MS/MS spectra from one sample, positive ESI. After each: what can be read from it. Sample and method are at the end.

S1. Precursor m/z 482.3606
104.107		1000 C5H14NO+
482.359		116 C24H53NO6P+ (precursor)
184.073		111 C5H15NO4P+
86.097		104 C5H12N+
125.000		56 C2H6O4P+
198.150		21
98.985		15
Which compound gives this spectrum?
Likely the lipid LPC O-16:0 (C24H52NO6P, [M+H]+). Retention time: 6.1 min.

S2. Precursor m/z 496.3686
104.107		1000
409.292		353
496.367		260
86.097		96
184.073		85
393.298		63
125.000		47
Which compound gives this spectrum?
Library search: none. Formula: undetermined. Low-mass fragments fit 104.107 C5H14NO+, 86.097 C5H12N+. Often a marker: 104.107 (choline); isomers are possible. Retention time: 6.2 min.

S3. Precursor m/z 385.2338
385.234		1000 C22H34NaO4+ (precursor)
325.214		342 C20H30NaO2+
324.327		133
81.070		87 C6H9+
131.085		69 C10H11+
107.086		63 C8H11+
91.055		63 C7H7+
129.070		58 C10H9+
109.065		52 C7H9O+
121.065		52 C8H9O+
105.070		49 C8H9+
145.101		48 C11H13+
147.117		47 C11H15+
95.086		44 C7H11+
117.070		44 C9H9+
295.167		40 C18H24NaO2+
157.101		39 C12H13+
149.096		38 C10H13O+
133.101		37 C10H13+
133.065		36 C9H9O+
95.049		36 C6H7O+
93.070		35 C7H9+
169.101		33 C13H13+
119.085		33 C9H11+
79.055		30 C6H7+
344.226		30
217.120		27 C12H18NaO2+
183.117		26 C14H15+
97.065		25 C6H9O+
123.080		25 C8H11O+
183.080		25 C13H11O+
173.096		25 C12H13O+
351.881		24
215.106		23 C14H15O2+
81.034		23 C5H5O+
109.101		22 C8H13+
Identity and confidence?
Ion formula probably C22H34NaO4+. Retention time: 6.1 min.
Chance of each structure for C22H34O4 [M+Na]+: Rotundifuran, CC(=O)OC1CC(C)C(O)(CCc2ccoc2)C2(C)CCCC(C)(C)C12 (15%) | not listed (85%)

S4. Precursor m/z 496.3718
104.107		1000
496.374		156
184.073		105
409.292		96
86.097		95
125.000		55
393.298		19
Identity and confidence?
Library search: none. Formula: undetermined. Low-mass fragments fit 104.107 C5H14NO+, 86.097 C5H12N+. Often a marker: 104.107 (choline); isomers are possible. Retention time: 6.2 min.

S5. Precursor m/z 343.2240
343.224		1000 C20H32NaO3+ (precursor)
325.214		111 C20H30NaO2+
81.070		94 C6H9+
283.206		60 C20H27O+
95.086		38 C7H11+
121.901		36
229.987		36
116.963		35
109.101		33 C8H13+
334.171		32
Annotation?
Tentatively the lipid FA 20:4;O (C20H32O3, [M+Na]+). Retention time: 6.3 min.

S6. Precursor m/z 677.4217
677.422		1000 C36H62NaO10+ (precursor)
389.192		230
291.120		149 C14H20NaO5+
407.202		138
391.208		75 C20H32NaO6+
165.053		59 C7H10NaO3+
311.219		34 C16H32NaO4+
273.111		34 C14H18NaO4+
233.115		33 C12H18NaO3+
95.085		27 C7H11+
533.304		24
81.070		23 C6H9+
116.958		22
222.021		21
355.866		21
345.324		20
What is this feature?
C36H62NaO10+; most likely C36H62O10 as [M+Na]+. No structure assigned. Retention time: 6.0 min.

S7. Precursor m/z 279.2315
81.070		1000 C6H9+
95.086		995 C7H11+
109.102		376 C8H13+
279.231		262 C18H31O2+ (precursor)
123.117		176 C9H15+
173.133		112
93.071		109 C7H9+
107.086		108 C8H11+
137.133		107 C10H17+
159.117		106
149.024		104
135.117		103 C10H15+
121.102		99 C9H13+
79.055		97 C6H7+
219.057		89
131.086		82 C10H11+
133.101		80 C10H13+
187.149		78
80.949		75
91.055		72 C7H7+
149.132		63 C11H17+
145.101		61 C11H13+
177.129		61
261.222		58 C18H29O+
243.211		54 C18H27+
195.139		50
105.070		49 C8H9+
119.086		48 C9H11+
149.096		45 C10H13O+
209.155		42 C13H21O2+
169.103		40
191.144		38
201.047		35
124.087		32
83.086		31
Annotation?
Likely the lipid FA 18:3 (C18H30O2, [M+H]+). Retention time: 6.3 min.

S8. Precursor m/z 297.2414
232.928		1000
214.917		514
121.102		402 C9H13+
135.117		364 C10H15+
95.086		333 C7H11+
158.928		328
81.070		326 C6H9+
186.923		254
233.226		254 C17H29+
250.938		223
204.933		207
269.247		194 C17H33O2+
93.070		178 C7H9+
107.086		172 C8H11+
109.101		161 C8H13+
84.960		159
87.045		155 C4H7O2+
149.133		145 C11H17+
83.086		133 C6H11+
123.117		132 C9H15+
79.055		131 C6H7+
251.238		129 C17H31O+
97.102		122 C7H13+
255.944		120
297.244		88 C18H33O3+ (precursor)
176.938		82
115.039		70 C5H7O3+
97.065		69 C6H9O+
151.148		67 C11H19+
101.060		62 C5H9O2+
237.163		58
261.165		58
279.174		58
111.117		57 C8H15+
163.148		56 C12H19+
177.164		56 C13H21+
Identity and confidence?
Ion formula probably C18H33O3+. Retention time: 6.2 min.

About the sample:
Organism: Stachytarpheta cayennensis
MS platform: Q Exactive
Preparation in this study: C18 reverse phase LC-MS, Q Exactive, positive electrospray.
This injection: extract: methanol-water (4:1); method: C18 reverse phase, positive mode, Q Exactive; latitude and longitude as deposited: 21.64 N, 158.07 W; material: plant
Data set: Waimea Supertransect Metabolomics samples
